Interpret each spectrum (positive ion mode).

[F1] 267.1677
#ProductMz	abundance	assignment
110.0715	5
120.0784	6
127.0901	5
137.0590	25	C8H9O2+
166.0948	10
175.1158	6
176.1148	5
179.0710	11	C10H11O3+
224.1232	8
227.1102	5
249.1234	6
250.1448	37	C14H20NO3+
251.1475	10
267.1688	100	precursor
Call: Ion formula C14H23N2O3+; adduct and structure open. This scan alone may not settle the call. Estimated probability 0.90. Observed at 2.0 min.
Possible structures for C14H22N2O3 [M+H]+ (probability): 11% COc1cc(CCC(=O)NCCCCN)ccc1O; 89% none of these

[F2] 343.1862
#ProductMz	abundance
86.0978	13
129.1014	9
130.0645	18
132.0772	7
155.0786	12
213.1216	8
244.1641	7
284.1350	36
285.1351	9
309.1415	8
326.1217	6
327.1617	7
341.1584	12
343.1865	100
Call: Not annotated. Observed at 2.0 min.

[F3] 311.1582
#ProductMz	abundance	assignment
84.0819	5	C5H10N+
86.0965	3	C5H12N+
125.0478	4
130.0863	6	C6H12NO2+
140.0701	14	C7H10NO2+
178.0741	2
182.0822	3
224.1271	5	C12H18NO3+
267.1652	2
269.1476	3	C13H21N2O4+
294.1342	4	C15H20NO5+
309.1364	2
309.1726	2
311.1580	100	precursor
Call: Tentative composition C15H23N2O5+. This scan alone may not settle the call. Estimated probability 0.68. Observed at 2.0 min.

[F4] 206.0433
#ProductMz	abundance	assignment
132.0440	13	C8H6NO+
160.0392	11	C9H6NO2+
178.0486	52	C9H8NO3+
179.0517	6
182.0884	2
182.9738	2
188.0313	3	C10H6NO3+
188.0705	6
206.0434	100	precursor
Call: Ion formula C10H8NO4+; adduct and structure open. This scan alone may not settle the call. Estimated probability 0.98. Observed at 2.0 min.
Possible structures for C10H7NO4 [M+H]+ (probability): 32% xanthurenic acid, O=C(O)c1cc(O)c2cccc(O)c2n1; 5% 6-hydroxykynurenic acid, O=C(O)c1cc(=O)c2cc(O)ccc2[nH]1; 63% none of these

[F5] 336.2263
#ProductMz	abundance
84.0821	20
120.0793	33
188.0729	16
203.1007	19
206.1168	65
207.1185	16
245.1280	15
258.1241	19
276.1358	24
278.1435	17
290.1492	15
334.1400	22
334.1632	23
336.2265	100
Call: Tentative composition C18H30N3O3+. This scan alone may not settle the call. Observed at 2.1 min.

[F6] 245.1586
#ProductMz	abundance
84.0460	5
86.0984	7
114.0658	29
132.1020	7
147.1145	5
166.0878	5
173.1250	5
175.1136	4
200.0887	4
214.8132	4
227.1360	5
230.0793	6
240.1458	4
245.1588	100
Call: Tentative composition C10H21N4O3+. This scan alone may not settle the call. Observed at 2.1 min.

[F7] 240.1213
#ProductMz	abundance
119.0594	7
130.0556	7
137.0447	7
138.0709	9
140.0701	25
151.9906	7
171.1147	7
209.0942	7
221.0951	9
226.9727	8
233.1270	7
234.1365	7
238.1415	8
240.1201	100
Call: Ion formula C12H18NO4+; adduct and structure open. This scan alone may not settle the call. Observed at 2.1 min.

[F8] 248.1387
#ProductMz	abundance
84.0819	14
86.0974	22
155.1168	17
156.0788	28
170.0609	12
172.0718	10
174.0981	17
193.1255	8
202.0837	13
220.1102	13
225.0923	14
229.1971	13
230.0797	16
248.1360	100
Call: Tentative composition C13H18N3O2+. This scan alone may not settle the call. Observed at 2.1 min.

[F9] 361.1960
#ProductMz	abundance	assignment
86.0975	61	C5H12N+
132.0977	15
166.0585	40
199.1809	22	C11H23N2O+
200.1258	100	C10H18NO3+
218.1384	33	C10H20NO4+
227.1715	41
247.1274	17	C10H19N2O5+
307.1651	26	C16H23N2O4+
325.1744	24	C16H25N2O5+
343.1866	61	C16H27N2O6+
359.1386	23
359.1985	22
361.1953	80	precursor
Call: Tentative composition C16H29N2O7+. This scan alone may not settle the call. Estimated probability 0.70. Observed at 2.1 min.

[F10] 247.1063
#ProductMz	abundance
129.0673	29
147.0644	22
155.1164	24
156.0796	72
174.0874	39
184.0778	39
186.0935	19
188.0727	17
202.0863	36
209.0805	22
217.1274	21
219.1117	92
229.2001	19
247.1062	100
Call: Tentative composition C13H15N2O3+. Observed at 2.1 min.

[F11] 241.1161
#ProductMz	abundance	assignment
84.0816	11	C5H10N+
86.0989	10
102.0916	22	C5H12NO+
110.0680	7
123.1170	13	C9H15+
130.0868	15	C6H12NO2+
134.0964	58	C9H12N+
142.0567	8
151.0326	8
192.1101	9
197.1282	100	C10H17N2O2+
198.1294	11
219.1000	8
223.0992	8
Call: C11H17N2O4+; most likely C11H16N2O4 as [M+H]+. No structure assigned. This scan alone may not settle the call. Estimated probability 0.76. Observed at 2.1 min.

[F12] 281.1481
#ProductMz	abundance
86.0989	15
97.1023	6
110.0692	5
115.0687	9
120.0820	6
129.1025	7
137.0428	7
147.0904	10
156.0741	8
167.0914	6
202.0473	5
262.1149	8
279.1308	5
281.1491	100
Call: Low-mass fragments fit 97.1023 C7H13+. Observed at 2.1 min.

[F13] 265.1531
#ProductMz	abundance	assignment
116.0707	27	C5H10NO2+
120.0800	100	C8H10N+
137.0596	9	C8H9O2+
137.0925	13	C4H13N2O3+
162.0593	11
166.0465	9
177.0885	13	C11H13O2+
181.0792	12
186.0943	11
190.0177	10
202.1263	8
221.1279	9	C12H17N2O2+
241.0880	17
265.1518	75	precursor
Call: Tentative composition C14H21N2O3+. Estimated probability 0.60. Observed at 2.2 min.

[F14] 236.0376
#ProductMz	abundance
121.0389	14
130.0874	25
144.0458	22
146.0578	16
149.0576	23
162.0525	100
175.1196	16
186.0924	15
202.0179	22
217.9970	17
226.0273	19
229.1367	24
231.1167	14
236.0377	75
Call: Candidate ion formulas, none certain: C11H10NO3S+ 0.15. Observed at 2.2 min.

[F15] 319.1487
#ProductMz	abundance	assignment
86.0967	9	C5H12N+
117.0774	6
120.0802	5	C8H10N+
132.0428	7	C8H6NO+
150.0529	8
173.1292	6
231.0740	15	C12H11N2O3+
259.1161	11	C13H15N4O2+
277.1282	64	C13H17N4O3+
278.1312	11
284.1040	9
302.1209	18	C14H16N5O3+
317.1383	10
319.1490	100	precursor
Call: Tentative composition C14H19N6O3+. This scan alone may not settle the call. Estimated probability 0.74. Observed at 2.2 min.

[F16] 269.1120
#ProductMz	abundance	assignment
120.0832	15
130.0866	19	C6H12NO2+
134.0967	32	C9H12N+
160.0694	10
161.1077	9	C10H13N2+
162.0568	12
178.0857	86	C10H12NO2+
197.1242	13
205.0960	72	C11H13N2O2+
206.1033	22
223.1038	11
245.2286	9
252.0737	18
269.1094	100	precursor
Call: Tentative composition C12H17N2O5+. Estimated probability 0.57. Observed at 2.3 min.

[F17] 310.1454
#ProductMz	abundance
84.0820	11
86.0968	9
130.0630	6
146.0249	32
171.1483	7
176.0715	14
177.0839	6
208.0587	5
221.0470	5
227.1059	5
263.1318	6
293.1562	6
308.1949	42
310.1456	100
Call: Low-mass fragments fit 86.0968 C5H12N+. Observed at 2.3 min.

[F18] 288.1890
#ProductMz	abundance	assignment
86.0975	33	C5H12N+
116.0692	57	C5H10NO2+
117.0761	17
123.0574	16
129.1024	46	C6H13N2O+
130.0845	32	C6H12NO2+
143.1182	100	C7H15N2O+
144.0990	18
151.0860	14	C8H11N2O+
157.0977	17	C7H13N2O2+
171.1124	61	C8H15N2O2+
175.1125	13	C12H15O+
198.0425	13
286.1744	15
Call: C13H26N3O4+; most likely C13H25N3O4 as [M+H]+. No structure assigned. This scan alone may not settle the call. Estimated probability 0.72. Observed at 2.3 min.
Possible structures for C13H25N3O4 [M+H]+ (probability): 12% Gly-Ile-Val, CCC(C)C(NC(=O)CN)C(=O)NC(C(=O)O)C(C)C; 7% Val-Gly-Ile, CCC(C)C(NC(=O)CNC(=O)C(N)C(C)C)C(=O)O; 4% Gly-Val-Ile, CCC(C)C(NC(=O)C(NC(=O)CN)C(C)C)C(=O)O; 3% Ile-Gly-Val, CCC(C)C(N)C(=O)NCC(=O)NC(C(=O)O)C(C)C; 3% Val-Gly-Leu, CC(C)CC(NC(=O)CNC(=O)C(N)C(C)C)C(=O)O; 71% none of these

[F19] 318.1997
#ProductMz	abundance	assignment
84.0816	33	C5H10N+
86.0965	41	C5H12N+
102.0906	58	C5H12NO+
116.0690	47	C5H10NO2+
120.0811	31	C8H10N+
159.1132	92	C7H15N2O2+
171.1479	37	C9H19N2O+
187.1053	47	C8H15N2O3+
195.0865	37
199.1438	60	C10H19N2O2+
277.1265	31
290.1729	38
301.1175	34
316.2112	100
Call: Tentative composition C14H28N3O5+. This scan alone may not settle the call. Estimated probability 0.86. Observed at 2.3 min.
Possible structures for C14H27N3O5 [M+H]+ (probability): 12% Leu-Ser-Val, CC(C)CC(N)C(=O)NC(CO)C(=O)NC(C(=O)O)C(C)C; 8% Ile-Ser-Val, CCC(C)C(N)C(=O)NC(CO)C(=O)NC(C(=O)O)C(C)C; 7% Ser-Val-Ile, CCC(C)C(NC(=O)C(NC(=O)C(N)CO)C(C)C)C(=O)O; 5% Val-Ser-Ile, CCC(C)C(NC(=O)C(CO)NC(=O)C(N)C(C)C)C(=O)O; 5% Ser-Leu-Val, CC(C)CC(NC(=O)C(N)CO)C(=O)NC(C(=O)O)C(C)C; 63% none of these

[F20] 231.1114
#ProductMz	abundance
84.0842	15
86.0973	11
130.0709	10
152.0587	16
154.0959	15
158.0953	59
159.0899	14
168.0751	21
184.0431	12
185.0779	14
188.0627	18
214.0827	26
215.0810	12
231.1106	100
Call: Tentative composition C13H15N2O2+. Observed at 2.3 min.

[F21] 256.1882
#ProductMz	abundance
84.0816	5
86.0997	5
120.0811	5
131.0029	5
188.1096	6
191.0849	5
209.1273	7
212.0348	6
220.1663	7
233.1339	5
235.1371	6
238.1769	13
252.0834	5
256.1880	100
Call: Tentative composition C14H26NO3+. This scan alone may not settle the call. Observed at 2.3 min.

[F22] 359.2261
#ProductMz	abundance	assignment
86.0973	100	C5H12N+
102.0531	24
116.0695	28	C5H10NO2+
120.0804	23	C8H10N+
183.1131	39	C9H15N2O2+
242.1469	26	C11H20N3O3+
243.1365	28
340.2069	40
341.2153	47	C16H29N4O4+
349.2019	27
349.7122	34
357.1743	38
357.2003	31
359.2255	57	precursor
Call: C16H31N4O5+; most likely C16H30N4O5 as [M+H]+. No structure assigned. This scan alone may not settle the call. Estimated probability 0.93. Observed at 2.3 min.
Possible structures for C16H30N4O5 [M+H]+ (probability): 17% Ile-Gln-Val, CCC(C)C(N)C(=O)NC(CCC(N)=O)C(=O)NC(C(=O)O)C(C)C; 10% Leu-Gln-Val, CC(C)CC(N)C(=O)NC(CCC(N)=O)C(=O)NC(C(=O)O)C(C)C; 73% none of these

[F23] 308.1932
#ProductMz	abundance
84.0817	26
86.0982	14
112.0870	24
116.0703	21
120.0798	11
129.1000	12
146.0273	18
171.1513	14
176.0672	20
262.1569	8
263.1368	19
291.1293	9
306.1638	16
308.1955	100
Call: Tentative composition C16H26N3O3+. This scan alone may not settle the call. Observed at 2.4 min.

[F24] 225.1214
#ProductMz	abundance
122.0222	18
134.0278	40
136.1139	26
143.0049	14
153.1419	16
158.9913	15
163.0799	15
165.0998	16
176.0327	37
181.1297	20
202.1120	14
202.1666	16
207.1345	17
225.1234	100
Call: Tentative composition C11H17N2O3+. This scan alone may not settle the call. Some main peaks are unassigned, so the spectrum may be mixed. Observed at 2.4 min.

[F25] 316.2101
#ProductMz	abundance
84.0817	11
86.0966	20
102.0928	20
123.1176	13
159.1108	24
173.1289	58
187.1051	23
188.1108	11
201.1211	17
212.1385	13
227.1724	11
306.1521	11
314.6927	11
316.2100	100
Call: Tentative composition C16H30NO5+. This scan alone may not settle the call. Observed at 2.4 min.

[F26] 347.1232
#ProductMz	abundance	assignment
84.0822	18
86.0970	31	C5H12N+
193.0737	15	C13H9N2+
211.0839	32	C13H11N2O+
214.1207	15	C14H16NO+
215.0982	16
229.0984	14
283.1082	15	C16H15N2O3+
285.0916	15
311.0996	24	C17H15N2O4+
329.1127	29	C17H17N2O5+
331.1246	16
345.2102	14
347.1227	100	precursor
Call: Tentative composition C17H19N2O6+. Estimated probability 0.68. Observed at 2.4 min.
Possible structures for C17H18N2O6 [M+H]+ (probability): 26% Nifedipine, COC(=O)C1=C(C)NC(C)=C(C(=O)OC)C1c1ccccc1[N+](=O)[O-]; 4% O=C(O)CCC(=O)c1c(CO)c2cc(C3CCOC3)cnc2[nH]c1=O; 70% none of these

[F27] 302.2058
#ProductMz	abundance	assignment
86.0957	100	C5H12N+
120.0814	33	C8H10N+
130.0694	26
132.1014	65	C6H14NO2+
136.0795	22
137.0580	24	C8H9O2+
143.1165	77	C7H15N2O+
158.0618	24
171.1116	26	C8H15N2O2+
185.1326	38
195.0881	28
213.1599	21	C11H21N2O2+
238.1451	34
258.1345	24
Call: C14H28N3O4+; most likely C14H27N3O4 as [M+H]+. No structure assigned. This scan alone may not settle the call. Estimated probability 0.93. Observed at 2.4 min.
Possible structures for C14H27N3O4 [M+H]+ (probability): 16% Ala-Leu-Val, CC(C)CC(NC(=O)C(C)N)C(=O)NC(C(=O)O)C(C)C; 8% Ala-Ile-Val, CCC(C)C(NC(=O)C(C)N)C(=O)NC(C(=O)O)C(C)C; 3% Ala-Val-Leu, CC(C)CC(NC(=O)C(NC(=O)C(C)N)C(C)C)C(=O)O; 73% none of these

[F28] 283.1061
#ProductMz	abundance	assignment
96.0443	12	C5H6NO+
116.0704	18
144.0796	18	C10H10N+
146.0589	56	C9H8NO+
175.1133	12
186.0905	11	C12H12NO+
188.0697	100	C11H10NO2+
189.0713	15
206.0835	11
210.0913	12	C14H12NO+
219.1449	11
265.0930	18	C16H13N2O2+
281.1506	14
283.1066	56	precursor
Call: C16H15N2O3+; most likely C16H14N2O3 as [M+H]+. No structure assigned. Estimated probability 0.83. Observed at 2.5 min.

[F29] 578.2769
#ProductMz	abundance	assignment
110.0711	4	C5H8N3+
138.0522	6	C5H9NNaO2+
187.1060	5
201.1178	5
213.1216	5
216.0947	4
229.1224	4	C15H17O2+
231.1092	4
250.1106	4
481.2214	8	C20H34N4NaO8+
575.2360	7
575.2784	10
576.3038	19
578.2776	100	precursor
Call: C25H41N5NaO9+; most likely C25H41N5O9 as [M+Na]+. No structure assigned. Another ion of the same compound would help confirm this. Estimated probability 0.92. Observed at 2.5 min.

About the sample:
Organism: Mus musculus
Instrument: maXis
Genotype: Iga knockout
Antibiotics: none
Treatment: normal chow diet
Time: 2 months
Extract: ethanol-water (9:1)
Material: feces
Strain: C57Bl/6
Health: no IgA
Method: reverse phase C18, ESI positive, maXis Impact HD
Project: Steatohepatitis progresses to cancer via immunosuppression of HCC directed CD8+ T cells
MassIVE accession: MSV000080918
